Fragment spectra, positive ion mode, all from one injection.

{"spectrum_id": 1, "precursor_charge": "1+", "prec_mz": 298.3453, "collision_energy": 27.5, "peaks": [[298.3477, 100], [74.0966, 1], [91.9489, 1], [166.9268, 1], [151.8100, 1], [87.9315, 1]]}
Best ion formula, uncertain: C20H44N+. RT = 2.7 min

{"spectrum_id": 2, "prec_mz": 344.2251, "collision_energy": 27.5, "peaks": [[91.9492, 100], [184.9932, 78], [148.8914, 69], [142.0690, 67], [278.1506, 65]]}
Best ion formula, uncertain: C18H34NO3S+. Another ion of the same compound would help confirm this. RT = 1.3 min

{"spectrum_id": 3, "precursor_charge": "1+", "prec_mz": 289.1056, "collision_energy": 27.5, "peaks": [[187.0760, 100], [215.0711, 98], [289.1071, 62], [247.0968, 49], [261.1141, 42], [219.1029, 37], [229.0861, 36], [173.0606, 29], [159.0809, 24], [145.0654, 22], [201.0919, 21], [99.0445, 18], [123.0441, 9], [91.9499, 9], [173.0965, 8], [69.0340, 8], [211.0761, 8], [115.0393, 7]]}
Best ion formula, uncertain: C16H17O5+. (p = 0.78). RT = 1.6 min.
Annotated peaks: 69.0340 C4H5O+ | 99.0445 C5H7O2+ | 115.0393 C5H7O3+ | 123.0441 C7H7O2+ | 145.0654 C10H9O+ | 159.0809 C11H11O+ | 173.0606 C11H9O2+ | 173.0965 C12H13O+ | 187.0760 C12H11O2+ | 201.0919 C13H13O2+ (loss of C3H4O3) | 211.0761 C14H11O2+ (loss of C2H6O3) | 215.0711 C13H11O3+ (loss of C3H6O2) | 219.1029 C13H15O3+ (loss of C3H2O2) | 229.0861 C14H13O3+ (loss of C2H4O2) | 247.0968 C14H15O4+ (loss of C2H2O) | 261.1141 C15H17O4+ (loss of CO) | 289.1071 precursor

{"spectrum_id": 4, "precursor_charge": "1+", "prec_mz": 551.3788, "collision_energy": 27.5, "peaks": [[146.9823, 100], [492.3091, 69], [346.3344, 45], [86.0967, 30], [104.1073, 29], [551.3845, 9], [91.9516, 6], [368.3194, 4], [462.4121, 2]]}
Precursor loses C3H9N to 492.3091. No confident formula. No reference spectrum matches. RT = 3.2 min

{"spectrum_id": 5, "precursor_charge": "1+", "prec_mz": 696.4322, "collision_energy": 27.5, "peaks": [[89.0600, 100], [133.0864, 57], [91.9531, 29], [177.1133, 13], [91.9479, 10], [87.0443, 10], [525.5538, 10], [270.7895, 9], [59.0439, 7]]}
Likely HO-PEG15-OH, OCCOCCOCCOCCOCCOCCOCCOCCOCCOCCOCCOCCOCCOCCOCCO (C30H62O16, [M+NH4]+). Likely class: Organooxygen compounds. (p = 0.86). RT = 1.4 min.
Chance of each structure for C30H62O16 [M+NH4]+: HO-PEG15-OH, OCCOCCOCCOCCOCCOCCOCCOCCOCCOCCOCCOCCOCCOCCOCCO (0.86) | something else (0.14)
Annotated peaks: 87.0443 C4H7O2+ | 89.0600 C4H9O2+ (piece *CCOCCO) | 133.0864 C6H13O3+ (piece *CCOCCOCCO) | 177.1133 C8H17O4+ (piece *CCOCCOCCOCCO)

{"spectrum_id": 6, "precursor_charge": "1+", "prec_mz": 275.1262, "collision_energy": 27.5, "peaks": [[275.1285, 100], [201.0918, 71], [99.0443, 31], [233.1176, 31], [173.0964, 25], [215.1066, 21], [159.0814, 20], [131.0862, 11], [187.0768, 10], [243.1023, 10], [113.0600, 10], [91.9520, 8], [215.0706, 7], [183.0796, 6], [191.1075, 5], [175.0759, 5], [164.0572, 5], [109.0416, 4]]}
Best ion formula, uncertain: C16H19O4+. (p = 0.82). RT = 1.5 min.
Annotated peaks: 99.0443 C5H7O2+ | 113.0600 C6H9O2+ | 131.0862 C10H11+ | 159.0814 C11H11O+ | 173.0964 C12H13O+ | 175.0759 C11H11O2+ | 183.0796 C13H11O+ (loss of C3H8O3) | 187.0768 C12H11O2+ (loss of C4H8O2) | 191.1075 C12H15O2+ (loss of C4H4O2) | 201.0918 C13H13O2+ (loss of C3H6O2) | 215.0706 C13H11O3+ (loss of C3H8O) | 215.1066 C14H15O2+ (loss of C2H4O2) | 233.1176 C14H17O3+ (loss of C2H2O) | 243.1023 C15H15O3+ (loss of CH4O) | 275.1285 precursor

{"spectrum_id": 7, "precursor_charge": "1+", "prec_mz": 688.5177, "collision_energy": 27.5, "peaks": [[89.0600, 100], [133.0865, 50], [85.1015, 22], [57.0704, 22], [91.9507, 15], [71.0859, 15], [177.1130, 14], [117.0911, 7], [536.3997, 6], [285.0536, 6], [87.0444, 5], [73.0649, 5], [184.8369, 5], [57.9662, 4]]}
Tentatively CCCCCCCCCCCCOCCOCCOCCOCCOCCOCCOCCOCCOCCOCCOCCO or a related isomer (C34H70O12, [M+NH4]+). (p = 0.56). RT = 3.1 min.
Chance of each structure for C34H70O12 [M+NH4]+: CCCCCCCCCCCCOCCOCCOCCOCCOCCOCCOCCOCCOCCOCCOCCO (0.56) | something else (0.44)
Annotated peaks: 57.0704 C4H9+ | 71.0859 C5H11+ | 73.0649 C4H9O+ | 85.1015 C6H13+ | 87.0444 C4H7O2+ | 89.0600 C4H9O2+ | 117.0911 C6H13O2+ | 133.0865 C6H13O3+ | 177.1130 C8H17O4+

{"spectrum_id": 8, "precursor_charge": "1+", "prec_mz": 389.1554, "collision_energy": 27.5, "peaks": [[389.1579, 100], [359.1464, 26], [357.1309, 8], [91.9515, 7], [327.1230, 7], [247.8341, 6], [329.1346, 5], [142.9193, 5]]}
Best ion formula, uncertain: C19H26NaO7+. (p = 0.78). RT = 1.7 min.
Annotated peaks: 329.1346 C17H22NaO5+ (loss of C2H4O2) | 357.1309 C18H22NaO6+ (loss of CH4O) | 359.1464 C18H24NaO6+ (loss of CH2O) | 389.1579 precursor

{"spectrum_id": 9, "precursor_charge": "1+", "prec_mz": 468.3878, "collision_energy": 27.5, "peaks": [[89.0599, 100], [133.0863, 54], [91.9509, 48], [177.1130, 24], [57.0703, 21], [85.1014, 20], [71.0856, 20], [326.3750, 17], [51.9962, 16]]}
Tentatively Hexaethylene glycol monododecyl ether, CCCCCCCCCCCCOCCOCCOCCOCCOCCOCCO or a related isomer (C24H50O7, [M+NH4]+). Likely class: Organooxygen compounds. (p = 0.52). RT = 2.6 min.
Chance of each structure for C24H50O7 [M+NH4]+: Hexaethylene glycol monododecyl ether, CCCCCCCCCCCCOCCOCCOCCOCCOCCOCCO (0.46) | something else (0.54)
Annotated peaks: 57.0703 C4H9+ | 71.0856 C5H11+ | 85.1014 C6H13+

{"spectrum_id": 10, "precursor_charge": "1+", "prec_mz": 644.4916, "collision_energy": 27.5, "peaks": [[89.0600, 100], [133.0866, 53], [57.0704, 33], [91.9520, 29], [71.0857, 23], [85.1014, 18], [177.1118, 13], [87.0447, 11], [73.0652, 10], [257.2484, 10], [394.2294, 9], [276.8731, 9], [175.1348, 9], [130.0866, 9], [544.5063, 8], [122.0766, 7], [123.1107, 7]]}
Tentatively CCCCCCCCCCCCOCCOCCOCCOCCOCCOCCOCCOCCOCCOCCO or a related isomer (C32H66O11, [M+NH4]+). Likely class: Organooxygen compounds. (p = 0.51). RT = 3.1 min.
Chance of each structure for C32H66O11 [M+NH4]+: CCCCCCCCCCCCOCCOCCOCCOCCOCCOCCOCCOCCOCCOCCO (0.51) | something else (0.49)
Annotated peaks: 57.0704 C4H9+ | 71.0857 C5H11+ | 73.0652 C4H9O+ | 85.1014 C6H13+ | 87.0447 C4H7O2+ | 89.0600 C4H9O2+ | 133.0866 C6H13O3+ | 175.1348 C9H19O3+ | 177.1118 C8H17O4+ | 257.2484 C16H33O2+

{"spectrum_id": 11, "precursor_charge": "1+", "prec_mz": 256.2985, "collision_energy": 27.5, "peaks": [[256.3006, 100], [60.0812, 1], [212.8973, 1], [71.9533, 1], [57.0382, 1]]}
Best ion formula, uncertain: C17H38N+. RT = 3.1 min

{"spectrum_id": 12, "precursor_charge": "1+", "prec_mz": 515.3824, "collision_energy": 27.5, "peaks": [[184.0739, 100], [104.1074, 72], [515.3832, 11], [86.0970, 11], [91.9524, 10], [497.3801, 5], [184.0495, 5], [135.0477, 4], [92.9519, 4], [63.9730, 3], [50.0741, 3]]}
Formula candidates: C31H51N2O4+ 0.25. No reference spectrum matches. RT = 2.9 min

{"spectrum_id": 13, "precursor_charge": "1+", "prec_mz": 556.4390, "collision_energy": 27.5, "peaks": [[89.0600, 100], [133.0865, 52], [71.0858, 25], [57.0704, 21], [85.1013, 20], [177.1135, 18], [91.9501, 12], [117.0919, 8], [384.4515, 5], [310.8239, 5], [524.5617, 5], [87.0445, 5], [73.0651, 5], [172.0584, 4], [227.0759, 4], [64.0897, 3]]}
[M+NH4]+ of C28H58O9; probably Octaethylene glycol monododecyl ether, CCCCCCCCCCCCOCCOCCOCCOCCOCCOCCOCCOCCO or a near isomer. Likely class: Organooxygen compounds. (p = 0.74). RT = 3.1 min.
Chance of each structure for C28H58O9 [M+NH4]+: Octaethylene glycol monododecyl ether, CCCCCCCCCCCCOCCOCCOCCOCCOCCOCCOCCOCCO (0.74) | something else (0.26)
Annotated peaks: 57.0704 C4H9+ | 71.0858 C5H11+ | 73.0651 C4H9O+ | 85.1013 C6H13+ | 87.0445 C4H7O2+ | 89.0600 C4H9O2+ | 117.0919 C6H13O2+ | 133.0865 C6H13O3+ | 177.1135 C8H17O4+ | 227.0759 C7H15O8+

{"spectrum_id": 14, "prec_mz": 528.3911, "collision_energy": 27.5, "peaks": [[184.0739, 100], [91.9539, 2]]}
No confident formula. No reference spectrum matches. RT = 3.1 min

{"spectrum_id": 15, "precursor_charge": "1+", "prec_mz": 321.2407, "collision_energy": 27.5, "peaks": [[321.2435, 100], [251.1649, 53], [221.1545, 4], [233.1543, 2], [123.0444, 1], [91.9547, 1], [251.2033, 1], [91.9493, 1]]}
Best ion formula, uncertain: C20H33O3+. (p = 0.80). RT = 1.6 min.
Annotated peaks: 221.1545 C14H21O2+ | 233.1543 C15H21O2+ (loss of C5H12O) | 251.1649 C15H23O3+ (loss of C5H10) | 321.2435 precursor

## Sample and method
MS platform: Thermo Q Exactive Orbitrap
Study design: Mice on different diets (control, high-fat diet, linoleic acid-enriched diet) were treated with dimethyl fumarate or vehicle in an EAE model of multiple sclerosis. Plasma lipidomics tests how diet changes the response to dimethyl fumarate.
Run type: blank
Study: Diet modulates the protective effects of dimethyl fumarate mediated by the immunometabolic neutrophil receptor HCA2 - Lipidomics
